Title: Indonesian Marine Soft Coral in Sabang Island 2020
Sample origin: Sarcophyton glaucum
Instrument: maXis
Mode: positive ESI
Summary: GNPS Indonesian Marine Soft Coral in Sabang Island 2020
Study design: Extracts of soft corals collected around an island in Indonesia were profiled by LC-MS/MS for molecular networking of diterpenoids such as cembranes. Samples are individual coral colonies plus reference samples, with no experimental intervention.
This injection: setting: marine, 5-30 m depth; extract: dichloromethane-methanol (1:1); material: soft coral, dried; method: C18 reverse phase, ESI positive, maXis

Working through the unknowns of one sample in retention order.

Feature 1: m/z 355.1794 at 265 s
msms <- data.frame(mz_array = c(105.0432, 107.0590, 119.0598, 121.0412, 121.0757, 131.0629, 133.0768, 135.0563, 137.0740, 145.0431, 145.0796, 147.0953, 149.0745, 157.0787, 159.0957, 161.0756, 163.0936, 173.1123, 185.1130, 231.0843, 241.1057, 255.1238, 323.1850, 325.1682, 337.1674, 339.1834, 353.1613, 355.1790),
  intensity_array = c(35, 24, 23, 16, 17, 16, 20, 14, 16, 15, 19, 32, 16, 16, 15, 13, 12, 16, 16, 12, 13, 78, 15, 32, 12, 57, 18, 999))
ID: Mass differences fit H2O to 337.1674, CH2O to 325.1682. Formula: undetermined. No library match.

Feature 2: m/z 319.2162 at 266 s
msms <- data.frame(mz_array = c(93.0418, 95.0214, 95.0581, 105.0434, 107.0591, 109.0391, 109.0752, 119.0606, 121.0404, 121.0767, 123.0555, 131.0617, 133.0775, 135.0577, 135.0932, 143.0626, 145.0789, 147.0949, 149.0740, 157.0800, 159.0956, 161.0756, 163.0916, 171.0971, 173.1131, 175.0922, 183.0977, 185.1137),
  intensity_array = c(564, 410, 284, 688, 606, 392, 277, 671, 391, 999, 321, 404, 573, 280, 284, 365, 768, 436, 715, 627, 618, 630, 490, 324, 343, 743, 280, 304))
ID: Fragments with one fitting formula: 119.0606 C7H7N2+, 109.0391 C5H5N2O+. Formula: undetermined. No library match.

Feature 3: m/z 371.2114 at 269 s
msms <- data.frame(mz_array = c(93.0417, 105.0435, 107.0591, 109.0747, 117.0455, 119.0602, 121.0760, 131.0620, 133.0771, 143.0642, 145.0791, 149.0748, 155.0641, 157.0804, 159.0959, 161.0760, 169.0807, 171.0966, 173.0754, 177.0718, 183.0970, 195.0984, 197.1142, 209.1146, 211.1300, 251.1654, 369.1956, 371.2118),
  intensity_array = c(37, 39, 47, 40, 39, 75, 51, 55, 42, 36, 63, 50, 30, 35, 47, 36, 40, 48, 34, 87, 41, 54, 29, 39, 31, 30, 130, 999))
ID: Fragments with one fitting formula: 119.0602 C7H7N2+. Formula: undetermined. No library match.

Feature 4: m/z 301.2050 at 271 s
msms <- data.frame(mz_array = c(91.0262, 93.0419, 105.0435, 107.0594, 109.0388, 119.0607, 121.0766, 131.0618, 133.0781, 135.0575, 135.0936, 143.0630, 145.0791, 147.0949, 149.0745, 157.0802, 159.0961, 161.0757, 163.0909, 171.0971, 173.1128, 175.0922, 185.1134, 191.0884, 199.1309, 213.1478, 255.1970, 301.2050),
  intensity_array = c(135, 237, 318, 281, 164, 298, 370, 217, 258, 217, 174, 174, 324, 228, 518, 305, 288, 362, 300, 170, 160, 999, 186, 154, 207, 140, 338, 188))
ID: Formula: undetermined. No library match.

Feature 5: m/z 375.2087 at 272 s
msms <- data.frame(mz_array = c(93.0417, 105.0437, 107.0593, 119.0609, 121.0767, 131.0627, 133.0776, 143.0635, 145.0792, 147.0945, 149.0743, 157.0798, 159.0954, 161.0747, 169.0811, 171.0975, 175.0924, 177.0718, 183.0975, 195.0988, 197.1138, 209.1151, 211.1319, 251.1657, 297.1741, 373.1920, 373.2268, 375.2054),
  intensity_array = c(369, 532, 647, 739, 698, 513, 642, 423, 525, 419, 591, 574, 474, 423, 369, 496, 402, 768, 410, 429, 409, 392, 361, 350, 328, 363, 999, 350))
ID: Fragments with one fitting formula: 119.0609 C7H7N2+. Formula: undetermined. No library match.

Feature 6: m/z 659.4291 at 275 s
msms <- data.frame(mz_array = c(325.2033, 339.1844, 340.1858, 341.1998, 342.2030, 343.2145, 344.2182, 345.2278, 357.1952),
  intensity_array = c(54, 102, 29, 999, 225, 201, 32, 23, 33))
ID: Ion formula probably C40H60NaO6+. This ion alone may not settle the call. Much of the strong signal is not assigned to this ion.

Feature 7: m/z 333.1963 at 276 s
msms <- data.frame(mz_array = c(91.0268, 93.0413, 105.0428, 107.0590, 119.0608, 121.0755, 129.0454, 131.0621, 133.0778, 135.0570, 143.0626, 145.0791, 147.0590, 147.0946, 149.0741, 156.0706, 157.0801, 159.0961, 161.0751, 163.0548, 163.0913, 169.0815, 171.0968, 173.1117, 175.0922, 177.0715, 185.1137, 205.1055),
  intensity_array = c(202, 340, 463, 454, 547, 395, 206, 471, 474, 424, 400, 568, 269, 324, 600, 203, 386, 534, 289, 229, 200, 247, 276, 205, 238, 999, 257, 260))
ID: Fragments with one fitting formula: 119.0608 C7H7N2+. Formula: undetermined. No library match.

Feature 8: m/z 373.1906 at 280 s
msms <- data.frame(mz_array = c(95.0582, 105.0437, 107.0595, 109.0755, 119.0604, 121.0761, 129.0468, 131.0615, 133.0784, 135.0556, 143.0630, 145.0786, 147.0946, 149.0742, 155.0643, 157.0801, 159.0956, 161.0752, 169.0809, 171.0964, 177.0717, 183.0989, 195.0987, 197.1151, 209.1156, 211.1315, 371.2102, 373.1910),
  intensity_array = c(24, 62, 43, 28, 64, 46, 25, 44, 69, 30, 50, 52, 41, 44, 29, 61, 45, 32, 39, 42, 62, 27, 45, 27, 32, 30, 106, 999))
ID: Fragments with one fitting formula: 119.0604 C7H7N2+, 109.0755 C6H9N2+. Formula: undetermined. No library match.

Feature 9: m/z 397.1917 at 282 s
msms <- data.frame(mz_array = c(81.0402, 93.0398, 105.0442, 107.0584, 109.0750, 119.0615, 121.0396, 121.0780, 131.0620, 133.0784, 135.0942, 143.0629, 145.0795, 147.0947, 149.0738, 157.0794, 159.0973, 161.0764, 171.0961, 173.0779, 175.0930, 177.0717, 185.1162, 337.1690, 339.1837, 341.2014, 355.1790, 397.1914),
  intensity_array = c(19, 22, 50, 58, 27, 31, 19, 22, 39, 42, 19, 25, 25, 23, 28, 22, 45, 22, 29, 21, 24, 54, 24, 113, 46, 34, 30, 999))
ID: Mass differences fit C2H4O2 to 337.1690. Fragments with one fitting formula: 105.0442 C6H5N2+. Formula: undetermined. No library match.

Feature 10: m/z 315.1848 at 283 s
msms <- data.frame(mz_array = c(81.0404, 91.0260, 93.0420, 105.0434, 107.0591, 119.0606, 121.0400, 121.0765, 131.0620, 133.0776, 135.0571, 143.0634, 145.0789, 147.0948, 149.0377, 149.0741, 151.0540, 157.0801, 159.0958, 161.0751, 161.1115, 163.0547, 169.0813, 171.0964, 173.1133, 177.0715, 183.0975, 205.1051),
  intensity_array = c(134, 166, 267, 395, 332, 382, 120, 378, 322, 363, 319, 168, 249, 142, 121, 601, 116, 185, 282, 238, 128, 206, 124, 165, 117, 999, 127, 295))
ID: Fragments with one fitting formula: 163.0547 C13H7+, 119.0606 C7H7N2+. Formula: undetermined. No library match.

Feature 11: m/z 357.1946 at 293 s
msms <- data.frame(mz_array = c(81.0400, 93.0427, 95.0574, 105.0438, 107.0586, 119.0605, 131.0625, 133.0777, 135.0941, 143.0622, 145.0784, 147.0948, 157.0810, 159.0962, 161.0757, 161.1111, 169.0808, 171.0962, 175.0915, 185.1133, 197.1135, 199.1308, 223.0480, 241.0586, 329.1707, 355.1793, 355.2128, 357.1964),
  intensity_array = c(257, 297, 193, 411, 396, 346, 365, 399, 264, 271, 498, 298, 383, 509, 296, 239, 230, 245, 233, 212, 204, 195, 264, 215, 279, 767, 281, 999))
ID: Fragments with one fitting formula: 119.0605 C7H7N2+. Formula: undetermined. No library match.

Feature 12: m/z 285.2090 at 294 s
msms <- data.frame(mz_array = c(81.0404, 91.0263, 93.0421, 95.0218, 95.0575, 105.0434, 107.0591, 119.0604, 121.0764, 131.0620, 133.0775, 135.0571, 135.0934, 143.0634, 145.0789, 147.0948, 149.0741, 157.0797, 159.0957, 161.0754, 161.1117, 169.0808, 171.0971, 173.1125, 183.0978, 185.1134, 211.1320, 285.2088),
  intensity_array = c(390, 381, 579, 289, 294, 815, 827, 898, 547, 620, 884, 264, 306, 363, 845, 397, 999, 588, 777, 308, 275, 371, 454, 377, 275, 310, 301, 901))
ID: Fragments with one fitting formula: 119.0604 C7H7N2+. Formula: undetermined. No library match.

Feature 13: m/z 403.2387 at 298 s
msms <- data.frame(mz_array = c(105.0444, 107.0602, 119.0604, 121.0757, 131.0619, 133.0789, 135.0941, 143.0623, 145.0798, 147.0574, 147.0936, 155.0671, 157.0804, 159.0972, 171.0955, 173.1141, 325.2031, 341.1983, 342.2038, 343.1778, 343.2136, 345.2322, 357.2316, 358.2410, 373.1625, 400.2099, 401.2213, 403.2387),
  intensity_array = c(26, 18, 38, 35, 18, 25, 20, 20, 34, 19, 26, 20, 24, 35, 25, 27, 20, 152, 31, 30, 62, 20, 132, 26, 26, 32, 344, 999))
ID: Mass differences fit CH2O2 to 357.2316. Fragments with one fitting formula: 119.0604 C7H7N2+, 107.0602 C6H7N2+, 105.0444 C6H5N2+. Formula: undetermined. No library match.

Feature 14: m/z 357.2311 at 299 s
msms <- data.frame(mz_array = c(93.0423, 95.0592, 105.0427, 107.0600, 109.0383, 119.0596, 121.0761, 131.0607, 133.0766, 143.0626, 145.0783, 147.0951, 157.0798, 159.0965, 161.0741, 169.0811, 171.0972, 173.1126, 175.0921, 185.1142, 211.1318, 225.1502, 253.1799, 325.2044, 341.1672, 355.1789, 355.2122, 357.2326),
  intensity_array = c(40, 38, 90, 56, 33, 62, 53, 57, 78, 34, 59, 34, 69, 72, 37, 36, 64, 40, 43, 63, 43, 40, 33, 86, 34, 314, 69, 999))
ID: Mass differences fit CH4O to 325.2044. Fragments with one fitting formula: 107.0600 C6H7N2+. Formula: undetermined. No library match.

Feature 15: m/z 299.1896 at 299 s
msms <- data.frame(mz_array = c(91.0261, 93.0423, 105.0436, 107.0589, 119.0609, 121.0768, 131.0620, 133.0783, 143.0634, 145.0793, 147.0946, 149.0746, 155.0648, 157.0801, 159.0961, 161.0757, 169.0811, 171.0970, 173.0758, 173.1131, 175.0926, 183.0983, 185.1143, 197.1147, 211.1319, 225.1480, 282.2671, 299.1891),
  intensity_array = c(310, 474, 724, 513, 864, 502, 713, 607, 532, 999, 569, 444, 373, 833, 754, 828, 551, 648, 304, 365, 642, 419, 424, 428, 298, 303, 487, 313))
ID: Formula: undetermined. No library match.

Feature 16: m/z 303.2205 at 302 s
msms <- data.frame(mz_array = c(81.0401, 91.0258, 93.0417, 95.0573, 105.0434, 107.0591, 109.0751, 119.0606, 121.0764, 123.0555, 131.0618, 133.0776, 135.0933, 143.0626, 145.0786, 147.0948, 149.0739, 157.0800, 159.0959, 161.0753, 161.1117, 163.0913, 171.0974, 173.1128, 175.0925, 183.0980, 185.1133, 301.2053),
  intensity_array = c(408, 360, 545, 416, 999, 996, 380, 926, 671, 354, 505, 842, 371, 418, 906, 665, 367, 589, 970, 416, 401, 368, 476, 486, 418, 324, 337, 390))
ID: Formula: undetermined. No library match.

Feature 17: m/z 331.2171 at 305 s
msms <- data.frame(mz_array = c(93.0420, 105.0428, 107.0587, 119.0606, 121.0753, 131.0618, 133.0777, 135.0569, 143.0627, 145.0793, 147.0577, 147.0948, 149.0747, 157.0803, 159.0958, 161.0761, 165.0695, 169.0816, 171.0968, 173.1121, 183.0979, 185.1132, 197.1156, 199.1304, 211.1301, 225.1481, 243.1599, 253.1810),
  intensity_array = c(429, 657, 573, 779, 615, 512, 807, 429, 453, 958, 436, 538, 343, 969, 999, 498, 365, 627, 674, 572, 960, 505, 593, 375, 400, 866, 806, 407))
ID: Fragments with one fitting formula: 119.0606 C7H7N2+. Formula: undetermined. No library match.

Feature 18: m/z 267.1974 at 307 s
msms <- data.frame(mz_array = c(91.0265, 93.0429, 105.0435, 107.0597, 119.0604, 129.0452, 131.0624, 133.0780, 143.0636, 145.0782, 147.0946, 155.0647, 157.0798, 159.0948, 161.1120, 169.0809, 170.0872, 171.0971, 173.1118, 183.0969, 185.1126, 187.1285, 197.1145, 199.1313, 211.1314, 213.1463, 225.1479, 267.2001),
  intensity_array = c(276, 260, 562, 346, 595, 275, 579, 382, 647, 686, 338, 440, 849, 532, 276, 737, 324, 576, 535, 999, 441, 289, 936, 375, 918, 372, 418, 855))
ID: Formula: undetermined. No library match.

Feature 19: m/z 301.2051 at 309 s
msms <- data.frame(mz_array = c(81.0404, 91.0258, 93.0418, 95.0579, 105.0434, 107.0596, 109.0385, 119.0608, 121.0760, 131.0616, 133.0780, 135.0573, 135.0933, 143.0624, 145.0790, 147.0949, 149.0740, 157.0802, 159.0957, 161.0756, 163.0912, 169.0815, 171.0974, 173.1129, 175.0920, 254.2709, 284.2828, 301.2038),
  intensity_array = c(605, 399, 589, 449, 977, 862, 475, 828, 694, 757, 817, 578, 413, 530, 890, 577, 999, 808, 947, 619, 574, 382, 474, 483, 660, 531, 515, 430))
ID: Formula: undetermined. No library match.
